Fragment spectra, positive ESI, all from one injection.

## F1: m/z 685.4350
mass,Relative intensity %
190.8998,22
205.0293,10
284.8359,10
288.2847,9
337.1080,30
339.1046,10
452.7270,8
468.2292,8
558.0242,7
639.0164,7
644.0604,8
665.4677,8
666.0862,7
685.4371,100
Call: Composition C42H63NaO4P+; not identified further. This ion alone may not settle the call. RT 376 s.

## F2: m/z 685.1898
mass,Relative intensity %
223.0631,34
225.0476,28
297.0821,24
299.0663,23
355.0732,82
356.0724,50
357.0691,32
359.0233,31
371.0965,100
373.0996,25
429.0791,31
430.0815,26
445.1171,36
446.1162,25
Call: Reads as siloxane background ion. Estimated probability 0.95. RT 364 s.

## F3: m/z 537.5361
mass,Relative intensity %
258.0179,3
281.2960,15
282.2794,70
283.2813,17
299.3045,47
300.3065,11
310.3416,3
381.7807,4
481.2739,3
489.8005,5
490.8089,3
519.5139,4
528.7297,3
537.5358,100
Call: Tentatively N-[2-(hexadecanoylamino)ethyl]hexadecanamide, CCCCCCCCCCCCCCCC(=O)NCCNC(=O)CCCCCCCCCCCCCCC or a related isomer (C34H68N2O2, [M+H]+). Likely class: Fatty Acyls. This scan alone may not settle the call. Estimated probability 0.62. RT 358 s.
Assigned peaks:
  281.2960 = C18H37N2+
  282.2794 = C18H36NO+
  299.3045 = C18H39N2O+
Candidates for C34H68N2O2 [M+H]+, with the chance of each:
  N-[2-(hexadecanoylamino)ethyl]hexadecanamide, CCCCCCCCCCCCCCCC(=O)NCCNC(=O)CCCCCCCCCCCCCCC: 0.62
  not listed: 0.38

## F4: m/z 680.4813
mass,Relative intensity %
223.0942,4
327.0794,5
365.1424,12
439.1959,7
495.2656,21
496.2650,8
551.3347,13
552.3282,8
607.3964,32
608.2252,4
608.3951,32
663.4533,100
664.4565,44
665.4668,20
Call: Tentatively Tris(2,4-di-tert-butylphenyl)phosphate, CC(C)(C)c1ccc(OP(=O)(Oc2ccc(C(C)(C)C)cc2C(C)(C)C)Oc2ccc(C(C)(C)C)cc2C(C)(C)C)c(C(C)(C)C)c1 (C42H63O4P, [M+NH4]+). Estimated probability 0.63. RT 380 s.
Assigned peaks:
  495.2656 = C30H40O4P+
  663.4533 = C42H64O4P+ loss of NH3
Candidates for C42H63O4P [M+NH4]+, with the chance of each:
  Tris(2,4-di-tert-butylphenyl)phosphate, CC(C)(C)c1ccc(OP(=O)(Oc2ccc(C(C)(C)C)cc2C(C)(C)C)Oc2ccc(C(C)(C)C)cc2C(C)(C)C)c(C(C)(C)C)c1: 0.63
  not listed: 0.37

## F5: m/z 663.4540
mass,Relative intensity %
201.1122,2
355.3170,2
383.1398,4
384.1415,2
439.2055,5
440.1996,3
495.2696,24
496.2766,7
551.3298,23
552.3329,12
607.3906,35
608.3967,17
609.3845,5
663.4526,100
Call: [M+H]+ of C42H63O4P, probably Tris(2,4-di-tert-butylphenyl)phosphate, CC(C)(C)c1ccc(OP(=O)(Oc2ccc(C(C)(C)C)cc2C(C)(C)C)Oc2ccc(C(C)(C)C)cc2C(C)(C)C)c(C(C)(C)C)c1. Estimated probability 0.83. RT 378 s.
Assigned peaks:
  383.1398 = C22H24O4P+
  439.2055 = C26H32O4P+
  551.3298 = C34H48O4P+
  607.3906 = C38H56O4P+ loss of C4H8
  663.4526 = C42H64O4P+ precursor
Candidates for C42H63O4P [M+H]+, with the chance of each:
  Tris(2,4-di-tert-butylphenyl)phosphate, CC(C)(C)c1ccc(OP(=O)(Oc2ccc(C(C)(C)C)cc2C(C)(C)C)Oc2ccc(C(C)(C)C)cc2C(C)(C)C)c(C(C)(C)C)c1: 0.83
  not listed: 0.17

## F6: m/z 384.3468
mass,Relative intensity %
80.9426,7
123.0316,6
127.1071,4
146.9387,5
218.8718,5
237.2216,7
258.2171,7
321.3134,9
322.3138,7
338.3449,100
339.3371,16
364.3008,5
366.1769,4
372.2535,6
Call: Ion formula probably C23H46NO3+. RT 330 s.

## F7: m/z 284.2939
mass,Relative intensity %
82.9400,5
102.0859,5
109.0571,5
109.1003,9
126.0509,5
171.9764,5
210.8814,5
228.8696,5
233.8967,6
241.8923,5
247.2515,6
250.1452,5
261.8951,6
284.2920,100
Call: Ion formula probably C18H38NO+. RT 331 s.

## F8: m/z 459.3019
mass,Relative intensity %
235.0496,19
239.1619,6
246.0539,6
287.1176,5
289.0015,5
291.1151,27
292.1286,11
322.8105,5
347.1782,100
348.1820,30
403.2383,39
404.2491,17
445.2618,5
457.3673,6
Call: Tentatively bis(2,4-ditert-butylphenyl) hydrogen phosphite, CC(C)(C)c1ccc(OP(O)Oc2ccc(C(C)(C)C)cc2C(C)(C)C)c(C(C)(C)C)c1 (C28H43O3P, [M+H]+). Likely class: Benzene and substituted derivatives. Estimated probability 0.51. RT 359 s.
Assigned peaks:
  235.0496 = C12H12O3P+
  291.1151 = C16H20O3P+
  347.1782 = C20H28O3P+
  403.2383 = C24H36O3P+ loss of C4H8
Candidates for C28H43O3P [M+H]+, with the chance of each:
  bis(2,4-ditert-butylphenyl) hydrogen phosphite, CC(C)(C)c1ccc(OP(O)Oc2ccc(C(C)(C)C)cc2C(C)(C)C)c(C(C)(C)C)c1: 0.51
  bis(2,6-ditert-butylphenyl) hydrogen phosphite, CC(C)(C)c1cccc(C(C)(C)C)c1OP(O)Oc1c(C(C)(C)C)cccc1C(C)(C)C: 0.03
  not listed: 0.46

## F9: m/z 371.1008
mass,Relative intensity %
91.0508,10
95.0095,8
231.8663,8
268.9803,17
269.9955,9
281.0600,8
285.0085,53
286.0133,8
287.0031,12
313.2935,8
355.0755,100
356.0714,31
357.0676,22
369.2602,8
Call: Ion formula probably C16H19O10+. May be an in-source fragment. Much of the strong signal is not assigned to this ion. RT 345 s.

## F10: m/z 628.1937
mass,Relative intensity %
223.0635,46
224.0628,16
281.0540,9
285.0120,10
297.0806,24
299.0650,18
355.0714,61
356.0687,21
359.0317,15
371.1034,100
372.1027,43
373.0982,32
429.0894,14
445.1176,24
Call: Reads as siloxane background ion. Estimated probability 0.95. RT 345 s.

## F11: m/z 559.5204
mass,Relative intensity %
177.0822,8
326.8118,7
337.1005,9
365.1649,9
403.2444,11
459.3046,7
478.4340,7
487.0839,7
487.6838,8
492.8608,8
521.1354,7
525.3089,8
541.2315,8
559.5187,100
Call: Ion formula probably C34H68N2NaO2+. This ion alone may not settle the call. RT 358 s.

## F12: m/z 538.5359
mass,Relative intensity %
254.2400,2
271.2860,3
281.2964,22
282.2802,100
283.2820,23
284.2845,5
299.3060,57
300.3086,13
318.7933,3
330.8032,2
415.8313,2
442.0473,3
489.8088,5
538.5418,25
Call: Tentatively N-[2-(hexadecanoylamino)ethyl]hexadecanamide, CCCCCCCCCCCCCCCC(=O)NCCNC(=O)CCCCCCCCCCCCCCC or a related isomer (C34H68N2O2, [M+H]+). What was isolated is the M+1 isotope of that ion. Estimated probability 0.62. RT 363 s.

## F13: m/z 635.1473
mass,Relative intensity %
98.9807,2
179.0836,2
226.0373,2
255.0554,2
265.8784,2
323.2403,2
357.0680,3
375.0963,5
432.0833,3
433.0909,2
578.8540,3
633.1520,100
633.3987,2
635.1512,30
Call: Ion formula probably C27H30NaO16+. What was isolated is the M+2 isotope of that ion. RT 344 s.

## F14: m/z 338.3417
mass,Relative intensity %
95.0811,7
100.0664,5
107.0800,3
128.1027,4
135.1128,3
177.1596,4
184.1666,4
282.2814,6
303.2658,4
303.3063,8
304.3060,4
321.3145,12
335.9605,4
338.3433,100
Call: Ion formula probably C22H44NO+. RT 356 s.

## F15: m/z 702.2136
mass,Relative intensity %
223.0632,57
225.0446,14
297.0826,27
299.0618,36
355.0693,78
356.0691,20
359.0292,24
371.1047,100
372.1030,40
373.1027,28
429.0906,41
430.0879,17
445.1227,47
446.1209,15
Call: Reads as siloxane background ion. Estimated probability 0.95. RT 364 s.

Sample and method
Organism: Homo sapiens
Mass spectrometer: maXis
Sample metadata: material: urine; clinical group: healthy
Project: DrugMetabolism
Repository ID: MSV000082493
